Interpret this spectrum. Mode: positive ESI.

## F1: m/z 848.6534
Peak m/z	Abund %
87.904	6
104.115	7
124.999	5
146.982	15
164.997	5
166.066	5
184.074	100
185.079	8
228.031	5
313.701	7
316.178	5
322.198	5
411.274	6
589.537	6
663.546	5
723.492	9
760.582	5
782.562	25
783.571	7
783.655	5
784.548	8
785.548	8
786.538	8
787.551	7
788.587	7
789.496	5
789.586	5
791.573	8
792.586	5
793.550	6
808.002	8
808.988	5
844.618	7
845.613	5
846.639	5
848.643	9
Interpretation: Likely the lipid PC O-42:6 (C50H90NO7P, [M+H]+). Estimated probability 0.74. Observed at 8.9 min.
Peaks:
- m/z 166.066 C12H8N+
- m/z 663.546 C41H76O4P+ (C9H15NO3 lost)
- m/z 760.582 C49H79NO3P+ (CH12O4 lost)
- m/z 792.586 C46H83NO7P+ (C4H8 lost)

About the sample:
Source: Homo sapiens
Instrument: maXis
Preparation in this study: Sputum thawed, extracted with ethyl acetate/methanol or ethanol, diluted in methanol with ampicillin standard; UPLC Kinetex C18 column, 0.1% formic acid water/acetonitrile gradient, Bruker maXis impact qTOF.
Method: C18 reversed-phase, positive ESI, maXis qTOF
Material: sputum
Study: Cross Sectional CF Sputum Samples
Repository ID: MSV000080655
